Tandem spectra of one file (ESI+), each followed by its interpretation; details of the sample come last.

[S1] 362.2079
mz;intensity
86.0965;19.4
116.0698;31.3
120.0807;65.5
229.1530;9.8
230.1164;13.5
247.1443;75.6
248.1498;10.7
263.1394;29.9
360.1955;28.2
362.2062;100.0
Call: Tentatively Val-Phe-Pro, CC(C)C(N)C(=O)NC(Cc1ccccc1)C(=O)N1CCCC1C(=O)O or a related isomer (C19H27N3O4, [M+H]+). Class: Carboxylic acids and derivatives. Estimated probability 0.51. Elutes at 148 s.
Peak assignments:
- 86.0965 C5H12N+
- 116.0698 C5H10NO2+
- 120.0807 C8H10N+
- 230.1164 C14H16NO2+ loss of C5H12N2O2
- 247.1443 C14H19N2O2+ loss of C5H9NO2
- 263.1394 C14H19N2O3+ loss of C5H9NO
- 362.2062 precursor

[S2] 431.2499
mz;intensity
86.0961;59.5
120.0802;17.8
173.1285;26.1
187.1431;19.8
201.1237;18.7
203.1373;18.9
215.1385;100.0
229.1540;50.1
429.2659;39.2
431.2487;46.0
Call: Ion formula probably C19H35N4O7+. Estimated probability 0.77. Elutes at 149 s.
Peak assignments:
- 86.0961 C5H12N+
- 120.0802 C8H10N+
- 173.1285 C8H17N2O2+
- 187.1431 C9H19N2O2+
- 201.1237 C9H17N2O3+
- 215.1385 C10H19N2O3+
- 229.1540 C11H21N2O3+
- 431.2487 precursor

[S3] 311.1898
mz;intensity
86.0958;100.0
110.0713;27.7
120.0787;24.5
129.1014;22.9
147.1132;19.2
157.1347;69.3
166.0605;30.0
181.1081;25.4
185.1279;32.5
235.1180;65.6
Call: Low-mass fragments fit 110.0713 C5H8N3+, 86.0958 C5H12N+. Commonly read as 110.0713 (histidine immonium), 86.0958 (leucine or isoleucine immonium), though other structures fit. Formula: undetermined. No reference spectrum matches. Elutes at 147 s.

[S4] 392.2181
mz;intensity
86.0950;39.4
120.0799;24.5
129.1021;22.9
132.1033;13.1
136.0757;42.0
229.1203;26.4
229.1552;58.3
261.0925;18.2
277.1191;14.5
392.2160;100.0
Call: Ion C20H30N3O5+, likely [M+H]+ of C20H29N3O5; structure open. Estimated probability 0.75. Elutes at 147 s.
Peak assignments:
- 120.0799 C8H10N+
- 129.1021 C6H13N2O+
- 136.0757 C8H10NO+
- 229.1203 C13H15N3O+•
- 229.1552 C11H21N2O3+ loss of C9H9NO2
- 277.1191 C14H17N2O4+ loss of C6H13NO
- 392.2160 precursor
Ranked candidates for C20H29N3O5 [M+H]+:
- Tyr-Pro-Ile, CCC(C)C(NC(=O)C1CCCN1C(=O)C(N)Cc1ccc(O)cc1)C(=O)O, p=0.08
- Tyr-Pro-Leu, CC(C)CC(NC(=O)C1CCCN1C(=O)C(N)Cc1ccc(O)cc1)C(=O)O, p=0.07
- other, p=0.85

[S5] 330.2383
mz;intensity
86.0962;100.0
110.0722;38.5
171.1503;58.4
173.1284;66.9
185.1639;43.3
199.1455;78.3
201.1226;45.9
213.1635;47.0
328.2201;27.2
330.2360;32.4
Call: Ion formula probably C16H32N3O4+. Elutes at 148 s.

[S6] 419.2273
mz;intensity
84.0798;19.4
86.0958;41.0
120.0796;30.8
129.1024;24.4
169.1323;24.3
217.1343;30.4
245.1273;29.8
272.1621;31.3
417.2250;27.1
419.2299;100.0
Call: Ion C21H31N4O5+, likely [M+H]+ of C21H30N4O5; structure open. Estimated probability 0.80. Elutes at 148 s.
Peak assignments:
- 84.0798 C5H10N+
- 86.0958 C5H12N+
- 129.1024 C6H13N2O+
- 217.1343 C13H17N2O+
- 245.1273 C14H17N2O2+ loss of C7H14N2O3
- 419.2299 precursor
Ranked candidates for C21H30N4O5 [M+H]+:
- CC(C)C(NC(=O)C1CCCN1C(=O)C(N)Cc1ccccc1)C(=O)NCC(=O)O (in silico), p=0.13
- other, p=0.87

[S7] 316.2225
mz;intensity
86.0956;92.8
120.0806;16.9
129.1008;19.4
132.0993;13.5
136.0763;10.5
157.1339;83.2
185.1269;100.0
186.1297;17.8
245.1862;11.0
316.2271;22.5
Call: Ion C15H30N3O4+, likely [M+H]+ of C15H29N3O4; structure open. A better scan would help confirm this. Estimated probability 0.74. Elutes at 151 s.
Peak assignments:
- 86.0956 C5H12N+
- 120.0806 C8H10N+ loss of C7H20N2O4
- 136.0763 C8H10NO+ loss of C7H20N2O3
- 157.1339 C8H17N2O+ loss of C7H13NO3
- 245.1862 C12H25N2O3+ loss of C3H5NO
Ranked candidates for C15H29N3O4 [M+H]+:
- Leu-Ala-Leu, CC(C)CC(N)C(=O)NC(C)C(=O)NC(CC(C)C)C(=O)O, p=0.11
- Ala-Ile-Ile, CCC(C)C(NC(=O)C(NC(=O)C(C)N)C(C)CC)C(=O)O, p=0.05
- Ala-Leu-Leu, CC(C)CC(NC(=O)C(CC(C)C)NC(=O)C(C)N)C(=O)O, p=0.04
- Ala-Ile-Leu, CCC(C)C(NC(=O)C(C)N)C(=O)NC(CC(C)C)C(=O)O, p=0.03
- Ala-Leu-Ile, CCC(C)C(NC(=O)C(CC(C)C)NC(=O)C(C)N)C(=O)O, p=0.03
- other, p=0.74

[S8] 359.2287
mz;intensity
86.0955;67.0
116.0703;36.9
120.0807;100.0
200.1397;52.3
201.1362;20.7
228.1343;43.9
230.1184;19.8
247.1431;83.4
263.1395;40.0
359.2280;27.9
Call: Ion formula probably C16H31N4O5+. Estimated probability 0.59. Elutes at 150 s.
Peak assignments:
- 86.0955 C5H12N+
- 116.0703 C5H10NO2+
- 120.0807 C8H10N+
- 200.1397 C9H18N3O2+ loss of C7H13NO3
- 228.1343 C10H18N3O3+ loss of C6H13NO2
- 247.1431 C14H19N2O2+ loss of C2H12N2O3
- 263.1395 C14H19N2O3+ loss of C2H12N2O2
- 359.2280 precursor

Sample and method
Species: Mus musculus
MS platform: maXis
Preparation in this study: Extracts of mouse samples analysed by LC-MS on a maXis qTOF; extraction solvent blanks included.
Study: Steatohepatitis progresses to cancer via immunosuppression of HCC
